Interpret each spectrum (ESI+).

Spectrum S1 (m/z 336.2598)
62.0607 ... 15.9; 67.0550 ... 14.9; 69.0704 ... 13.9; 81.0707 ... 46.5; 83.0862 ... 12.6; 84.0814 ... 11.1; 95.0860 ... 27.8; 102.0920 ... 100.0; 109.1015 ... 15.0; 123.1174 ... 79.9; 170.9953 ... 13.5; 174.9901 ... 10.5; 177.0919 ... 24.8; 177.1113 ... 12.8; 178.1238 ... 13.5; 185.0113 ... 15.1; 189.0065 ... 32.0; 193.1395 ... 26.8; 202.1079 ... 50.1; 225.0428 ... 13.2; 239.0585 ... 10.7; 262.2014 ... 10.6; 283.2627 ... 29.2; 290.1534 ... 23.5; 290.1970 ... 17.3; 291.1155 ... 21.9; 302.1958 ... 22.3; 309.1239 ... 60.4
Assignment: Fragments with one fitting formula: 123.1174 C9H15+, 109.1015 C8H13+, 102.0920 C5H12NO+, 95.0860 C7H11+, 84.0814 C5H10N+, 83.0862 C6H11+, 81.0707 C6H9+, 69.0704 C5H9+, 67.0550 C5H7+, 62.0607 C2H8NO+. Retention time: 770 s.

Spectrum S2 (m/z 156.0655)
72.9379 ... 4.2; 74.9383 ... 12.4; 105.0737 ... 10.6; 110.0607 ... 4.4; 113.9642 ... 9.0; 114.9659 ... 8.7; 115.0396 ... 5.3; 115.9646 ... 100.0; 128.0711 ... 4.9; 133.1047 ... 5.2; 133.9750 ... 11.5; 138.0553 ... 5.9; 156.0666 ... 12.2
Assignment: Tentative composition C7H10NO3+. Possibly formed in the source. Much of the strong signal is not assigned to this ion. Retention time: 771 s.

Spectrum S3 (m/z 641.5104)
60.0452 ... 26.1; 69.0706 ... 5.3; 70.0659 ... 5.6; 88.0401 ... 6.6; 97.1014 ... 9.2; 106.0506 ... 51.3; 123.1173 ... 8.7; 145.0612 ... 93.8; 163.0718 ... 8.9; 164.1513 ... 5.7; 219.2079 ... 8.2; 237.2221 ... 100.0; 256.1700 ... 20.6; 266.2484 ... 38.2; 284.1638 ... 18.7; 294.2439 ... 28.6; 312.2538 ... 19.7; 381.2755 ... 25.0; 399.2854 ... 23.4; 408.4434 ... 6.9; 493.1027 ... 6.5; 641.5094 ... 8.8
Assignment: Ion C36H69N2O7+, likely [M+H]+ of C36H68N2O7; structure open. Likely class: Carboxylic acids and derivatives. Confidence 0.97. Retention time: 770 s.
Structure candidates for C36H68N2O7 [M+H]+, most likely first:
- CC(C)CCCCCCCCCCCC(=O)OC(CCCCCCCCCCC(C)C)CC(=O)NCC(=O)NC(CO)C(=O)O 10%
- Topostin D (D640), CCCCCCCCCCCCCC(CC(=O)NCC(=O)NC(CO)C(=O)O)OC(=O)CCCCCCCCCCCC(C)C 8%
- not listed 82%
Peaks:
- 60.0452 = C2H6NO+
- 69.0706 = C5H9+
- 70.0659 = C4H8N+
- 88.0401 = C3H6NO2+
- 97.1014 = C7H13+
- 106.0506 = C3H8NO3+
- 123.1173 = C9H15+
- 145.0612 = C5H9N2O3+
- 163.0718 = C5H11N2O4+
- 219.2079 = C11H27N2O2+
- 237.2221 = C16H29O+
- 256.1700 = C17H22NO+
- 266.2484 = C17H32NO+
- 284.1638 = C15H24O5+•
- 294.2439 = C18H32NO2+
- 312.2538 = C18H34NO3+
- 381.2755 = C21H37N2O4+
- 641.5094 = C36H69N2O7+ (precursor)

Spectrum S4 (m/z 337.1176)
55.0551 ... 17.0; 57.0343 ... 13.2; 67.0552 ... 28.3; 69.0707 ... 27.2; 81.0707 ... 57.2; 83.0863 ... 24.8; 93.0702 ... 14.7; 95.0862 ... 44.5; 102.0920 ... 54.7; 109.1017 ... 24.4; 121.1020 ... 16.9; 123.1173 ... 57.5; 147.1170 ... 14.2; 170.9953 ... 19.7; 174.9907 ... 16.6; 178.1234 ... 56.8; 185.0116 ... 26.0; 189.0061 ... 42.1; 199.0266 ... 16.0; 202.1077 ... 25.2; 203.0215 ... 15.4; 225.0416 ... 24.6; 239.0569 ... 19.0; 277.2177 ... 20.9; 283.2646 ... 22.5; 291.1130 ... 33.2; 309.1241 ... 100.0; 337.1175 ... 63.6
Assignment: Neutral losses: CO to 309.1241, CH2O2 to 291.1130. Ranked ion formulas (unconfirmed): C19H17N2O4+, score 0.55; C11H21N4O6S+, score 0.35. If right, neutral C19H16N2O4, [M+H]+. Under C19H17N2O4+: fragments: 309.1241 C18H17N2O3+, 291.1130 C18H15N2O2+, 95.0862 C7H11+, 93.0702 C7H9+, 81.0707 C6H9+, 69.0707 C5H9+, 67.0552 C5H7+, 57.0343 C3H5O+, 55.0551 C4H7+. Retention time: 770 s.

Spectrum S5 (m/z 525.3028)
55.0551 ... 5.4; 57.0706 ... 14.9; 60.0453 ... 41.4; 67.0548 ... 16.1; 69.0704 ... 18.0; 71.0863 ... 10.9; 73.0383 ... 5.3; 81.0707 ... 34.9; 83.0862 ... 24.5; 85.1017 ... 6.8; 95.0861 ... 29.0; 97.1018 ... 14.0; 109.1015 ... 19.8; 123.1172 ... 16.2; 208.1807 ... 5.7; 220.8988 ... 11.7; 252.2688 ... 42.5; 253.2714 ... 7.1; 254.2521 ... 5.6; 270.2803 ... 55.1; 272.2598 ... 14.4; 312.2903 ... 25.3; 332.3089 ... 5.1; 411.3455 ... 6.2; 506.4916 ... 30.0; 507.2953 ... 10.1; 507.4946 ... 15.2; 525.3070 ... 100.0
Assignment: Neutral losses: H2O to 507.2953. Fragments with one fitting formula: 123.1172 C9H15+, 109.1015 C8H13+, 97.1018 C7H13+, 95.0861 C7H11+, 85.1017 C6H13+, 83.0862 C6H11+, 81.0707 C6H9+, 71.0863 C5H11+, 69.0704 C5H9+, 67.0548 C5H7+, 60.0453 C2H6NO+, 57.0706 C4H9+, 55.0551 C4H7+. Retention time: 768 s.

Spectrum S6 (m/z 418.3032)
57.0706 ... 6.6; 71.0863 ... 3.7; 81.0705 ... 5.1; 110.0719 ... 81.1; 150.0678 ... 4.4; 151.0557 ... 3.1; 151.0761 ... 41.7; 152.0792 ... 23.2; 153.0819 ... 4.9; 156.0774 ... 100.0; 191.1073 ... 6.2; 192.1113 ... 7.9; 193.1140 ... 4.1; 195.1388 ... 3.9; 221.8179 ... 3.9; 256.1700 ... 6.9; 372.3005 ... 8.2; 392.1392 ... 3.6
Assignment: Fragments with one fitting formula: 156.0774 C6H10N3O2+, 110.0719 C5H8N3+, 81.0705 C6H9+, 57.0706 C4H9+. Possible markers: 110.0719 (histidine immonium). Retention time: 768 s.

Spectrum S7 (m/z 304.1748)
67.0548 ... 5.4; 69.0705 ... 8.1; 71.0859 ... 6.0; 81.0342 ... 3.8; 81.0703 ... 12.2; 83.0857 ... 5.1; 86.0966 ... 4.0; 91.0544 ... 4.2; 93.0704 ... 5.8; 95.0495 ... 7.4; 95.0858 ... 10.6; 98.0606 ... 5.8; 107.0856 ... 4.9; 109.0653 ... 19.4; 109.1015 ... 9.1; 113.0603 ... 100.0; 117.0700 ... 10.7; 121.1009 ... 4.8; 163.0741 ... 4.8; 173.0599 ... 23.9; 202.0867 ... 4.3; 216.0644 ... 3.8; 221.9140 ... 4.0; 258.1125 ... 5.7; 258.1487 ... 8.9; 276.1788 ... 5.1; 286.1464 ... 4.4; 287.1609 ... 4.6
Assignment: Tentative composition C14H26NO6+. Confidence 0.57. Retention time: 770 s.
Structure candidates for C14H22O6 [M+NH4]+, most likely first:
- C=C(C)C(=O)OCCOCCOCCOC(=O)C(=C)C 45%
- not listed 55%
Peaks:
- 67.0548 = C5H7+
- 69.0705 = C5H9+
- 71.0859 = C5H11+
- 81.0703 = C6H9+
- 83.0857 = C6H11+
- 91.0544 = C7H7+
- 93.0704 = C7H9+
- 95.0495 = C6H7O+
- 95.0858 = C7H11+
- 107.0856 = C8H11+
- 109.0653 = C7H9O+
- 109.1015 = C8H13+
- 113.0603 = C6H9O2+
- 117.0700 = C9H9+
- 121.1009 = C9H13+
- 173.0599 = C11H9O2+
- 202.0867 = C12H12NO2+

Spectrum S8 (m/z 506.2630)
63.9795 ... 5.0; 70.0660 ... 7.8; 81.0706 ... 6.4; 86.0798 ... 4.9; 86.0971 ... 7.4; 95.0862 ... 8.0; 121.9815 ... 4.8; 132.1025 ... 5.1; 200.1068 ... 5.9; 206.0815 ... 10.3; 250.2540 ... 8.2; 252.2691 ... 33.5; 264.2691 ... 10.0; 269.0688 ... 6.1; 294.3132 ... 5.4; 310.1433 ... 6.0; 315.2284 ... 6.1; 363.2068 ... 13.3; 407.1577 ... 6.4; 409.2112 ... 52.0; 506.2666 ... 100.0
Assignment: Fragments with one fitting formula: 132.1025 C6H14NO2+, 95.0862 C7H11+, 86.0971 C5H12N+, 81.0706 C6H9+, 70.0660 C4H8N+. Retention time: 768 s.

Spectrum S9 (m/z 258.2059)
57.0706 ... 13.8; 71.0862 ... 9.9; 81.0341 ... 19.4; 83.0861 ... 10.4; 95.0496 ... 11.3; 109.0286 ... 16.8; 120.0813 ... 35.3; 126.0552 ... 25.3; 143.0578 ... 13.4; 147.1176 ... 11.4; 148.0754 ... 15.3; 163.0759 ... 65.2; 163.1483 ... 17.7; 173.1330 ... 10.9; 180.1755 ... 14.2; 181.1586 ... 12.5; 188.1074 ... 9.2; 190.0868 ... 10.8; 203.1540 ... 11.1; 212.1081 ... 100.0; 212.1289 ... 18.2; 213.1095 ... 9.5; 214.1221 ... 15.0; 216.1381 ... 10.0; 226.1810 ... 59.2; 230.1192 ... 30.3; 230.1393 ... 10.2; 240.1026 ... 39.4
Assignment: Tentative composition C14H28NO3+. Another ion of the same compound would help confirm this. Retention time: 769 s.

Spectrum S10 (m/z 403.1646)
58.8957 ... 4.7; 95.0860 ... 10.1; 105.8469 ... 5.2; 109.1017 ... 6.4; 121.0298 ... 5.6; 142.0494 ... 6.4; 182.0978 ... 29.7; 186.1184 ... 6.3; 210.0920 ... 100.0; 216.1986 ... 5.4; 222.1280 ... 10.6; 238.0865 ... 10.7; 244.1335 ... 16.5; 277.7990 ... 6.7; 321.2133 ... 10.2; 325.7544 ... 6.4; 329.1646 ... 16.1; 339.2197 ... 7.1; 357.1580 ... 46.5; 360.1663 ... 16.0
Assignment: Fragments with one fitting formula: 109.1017 C8H13+, 95.0860 C7H11+. Retention time: 771 s.

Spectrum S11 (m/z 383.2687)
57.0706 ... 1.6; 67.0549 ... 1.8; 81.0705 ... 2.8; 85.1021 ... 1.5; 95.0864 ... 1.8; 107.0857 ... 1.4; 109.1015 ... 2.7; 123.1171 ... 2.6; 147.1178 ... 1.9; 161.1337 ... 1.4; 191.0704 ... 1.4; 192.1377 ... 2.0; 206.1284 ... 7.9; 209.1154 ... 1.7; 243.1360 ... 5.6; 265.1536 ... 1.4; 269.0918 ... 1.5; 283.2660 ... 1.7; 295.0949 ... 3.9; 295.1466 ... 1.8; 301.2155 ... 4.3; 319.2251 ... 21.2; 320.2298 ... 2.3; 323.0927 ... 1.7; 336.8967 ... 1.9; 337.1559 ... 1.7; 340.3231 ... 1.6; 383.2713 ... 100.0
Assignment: Fragments with one fitting formula: 161.1337 C12H17+, 147.1178 C11H15+, 123.1171 C9H15+, 109.1015 C8H13+, 107.0857 C8H11+, 95.0864 C7H11+, 85.1021 C6H13+, 81.0705 C6H9+, 67.0549 C5H7+, 57.0706 C4H9+. Retention time: 770 s.

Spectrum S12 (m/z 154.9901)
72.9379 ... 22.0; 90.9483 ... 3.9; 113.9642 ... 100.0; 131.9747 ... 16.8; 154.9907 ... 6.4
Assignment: Reads as inorganic or metal-containing ion. Confidence 0.80. Retention time: 771 s.

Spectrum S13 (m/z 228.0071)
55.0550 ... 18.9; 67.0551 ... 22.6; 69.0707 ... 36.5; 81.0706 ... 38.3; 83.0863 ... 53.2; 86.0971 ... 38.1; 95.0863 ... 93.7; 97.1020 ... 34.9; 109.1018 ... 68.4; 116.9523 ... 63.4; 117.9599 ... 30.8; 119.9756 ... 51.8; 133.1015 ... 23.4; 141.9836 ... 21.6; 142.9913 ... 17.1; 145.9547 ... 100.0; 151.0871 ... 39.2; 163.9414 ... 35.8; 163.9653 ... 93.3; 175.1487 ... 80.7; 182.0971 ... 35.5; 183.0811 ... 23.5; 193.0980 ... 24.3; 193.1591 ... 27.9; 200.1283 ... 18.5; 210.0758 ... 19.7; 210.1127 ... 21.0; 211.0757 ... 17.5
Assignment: Unknown. Retention time: 769 s.

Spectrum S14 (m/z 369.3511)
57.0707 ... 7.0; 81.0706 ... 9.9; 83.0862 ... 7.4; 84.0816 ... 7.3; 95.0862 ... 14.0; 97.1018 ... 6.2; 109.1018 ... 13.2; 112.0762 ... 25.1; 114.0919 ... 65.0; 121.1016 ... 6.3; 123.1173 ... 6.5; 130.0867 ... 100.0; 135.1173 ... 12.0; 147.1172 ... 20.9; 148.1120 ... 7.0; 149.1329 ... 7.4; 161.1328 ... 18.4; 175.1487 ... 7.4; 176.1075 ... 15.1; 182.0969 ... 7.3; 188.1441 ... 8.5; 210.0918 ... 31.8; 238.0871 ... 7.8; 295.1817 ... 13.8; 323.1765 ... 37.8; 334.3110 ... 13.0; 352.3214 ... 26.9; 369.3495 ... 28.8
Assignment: Tentative composition C27H45+. Much of the strong signal is not assigned to this ion. Retention time: 772 s.

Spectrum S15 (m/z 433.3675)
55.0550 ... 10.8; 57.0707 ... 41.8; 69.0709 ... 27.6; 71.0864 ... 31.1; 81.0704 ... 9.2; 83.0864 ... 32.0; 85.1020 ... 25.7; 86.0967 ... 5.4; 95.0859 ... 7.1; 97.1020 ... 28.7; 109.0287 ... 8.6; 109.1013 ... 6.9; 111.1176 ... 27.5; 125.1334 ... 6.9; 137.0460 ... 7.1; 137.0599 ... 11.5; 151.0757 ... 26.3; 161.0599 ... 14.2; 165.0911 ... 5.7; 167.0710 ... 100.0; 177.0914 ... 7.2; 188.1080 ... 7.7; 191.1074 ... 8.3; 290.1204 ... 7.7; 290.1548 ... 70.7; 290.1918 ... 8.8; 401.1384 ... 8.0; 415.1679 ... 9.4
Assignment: Fragments with one fitting formula: 125.1334 C9H17+, 111.1176 C8H15+, 109.1013 C8H13+, 109.0287 C6H5O2+, 97.1020 C7H13+, 95.0859 C7H11+, 86.0967 C5H12N+, 85.1020 C6H13+, 83.0864 C6H11+, 81.0704 C6H9+, 71.0864 C5H11+, 57.0707 C4H9+, 55.0550 C4H7+. Retention time: 772 s.

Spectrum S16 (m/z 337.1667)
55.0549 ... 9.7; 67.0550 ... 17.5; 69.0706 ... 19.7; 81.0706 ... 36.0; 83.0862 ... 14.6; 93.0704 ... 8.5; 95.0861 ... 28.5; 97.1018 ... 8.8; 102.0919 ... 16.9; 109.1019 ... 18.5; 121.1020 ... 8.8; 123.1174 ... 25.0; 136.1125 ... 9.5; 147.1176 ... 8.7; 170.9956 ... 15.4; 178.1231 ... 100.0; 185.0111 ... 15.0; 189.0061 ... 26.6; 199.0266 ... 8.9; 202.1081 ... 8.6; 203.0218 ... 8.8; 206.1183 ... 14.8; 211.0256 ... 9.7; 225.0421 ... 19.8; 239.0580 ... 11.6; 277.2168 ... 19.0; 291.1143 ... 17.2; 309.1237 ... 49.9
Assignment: Fragments with one fitting formula: 147.1176 C11H15+, 136.1125 C9H14N+, 123.1174 C9H15+, 121.1020 C9H13+, 109.1019 C8H13+, 102.0919 C5H12NO+, 97.1018 C7H13+, 95.0861 C7H11+, 93.0704 C7H9+, 83.0862 C6H11+, 81.0706 C6H9+, 69.0706 C5H9+, 67.0550 C5H7+, 55.0549 C4H7+. Retention time: 772 s.

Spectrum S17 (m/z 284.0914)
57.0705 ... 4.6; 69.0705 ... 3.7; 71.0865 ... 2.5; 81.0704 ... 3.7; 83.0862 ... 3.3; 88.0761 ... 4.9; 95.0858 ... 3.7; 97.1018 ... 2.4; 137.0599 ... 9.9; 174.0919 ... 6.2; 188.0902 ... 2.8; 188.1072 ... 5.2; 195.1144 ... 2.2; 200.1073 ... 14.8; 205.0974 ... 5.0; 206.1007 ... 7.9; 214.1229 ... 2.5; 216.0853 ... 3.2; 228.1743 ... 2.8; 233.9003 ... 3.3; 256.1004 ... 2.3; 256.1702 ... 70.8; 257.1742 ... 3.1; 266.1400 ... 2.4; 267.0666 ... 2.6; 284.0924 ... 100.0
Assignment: Tentative composition C16H14NO4+. This spectrum alone may not be enough to confirm it. Retention time: 769 s.

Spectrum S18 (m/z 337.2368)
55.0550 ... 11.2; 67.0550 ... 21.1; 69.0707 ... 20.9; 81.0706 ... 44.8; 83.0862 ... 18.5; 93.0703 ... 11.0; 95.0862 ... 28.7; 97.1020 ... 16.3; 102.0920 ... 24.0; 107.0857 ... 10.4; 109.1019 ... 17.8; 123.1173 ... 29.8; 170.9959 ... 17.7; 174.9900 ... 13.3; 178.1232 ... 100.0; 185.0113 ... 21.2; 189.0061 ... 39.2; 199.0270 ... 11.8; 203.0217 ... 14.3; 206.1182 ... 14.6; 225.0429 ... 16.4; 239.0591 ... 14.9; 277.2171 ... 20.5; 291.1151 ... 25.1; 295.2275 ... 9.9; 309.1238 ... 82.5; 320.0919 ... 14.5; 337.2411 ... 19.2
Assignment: Ion formula C20H33O4+; adduct and structure open. Much of the strong signal is not assigned to this ion. Retention time: 771 s.

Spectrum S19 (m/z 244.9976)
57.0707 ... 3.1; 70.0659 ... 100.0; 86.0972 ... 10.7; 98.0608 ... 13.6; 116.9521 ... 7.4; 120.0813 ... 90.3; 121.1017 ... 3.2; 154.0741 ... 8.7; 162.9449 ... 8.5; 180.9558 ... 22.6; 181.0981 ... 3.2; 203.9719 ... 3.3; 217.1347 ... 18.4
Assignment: No confident match or formula. Retention time: 771 s.

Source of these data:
Source given for the study: cereal vinegar sediment (food)
Acquired on: Q Exactive HF-X
Preparation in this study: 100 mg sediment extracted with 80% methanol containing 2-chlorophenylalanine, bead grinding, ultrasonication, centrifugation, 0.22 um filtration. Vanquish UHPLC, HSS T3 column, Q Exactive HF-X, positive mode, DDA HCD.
This injection: extract: 80% methanol; material: cereal vinegar sediment; method: positive mode, HSS T3, Q Exactive HF-X
Project: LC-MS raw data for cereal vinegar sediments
Tags: cereal vinegar sediment, LC-MS
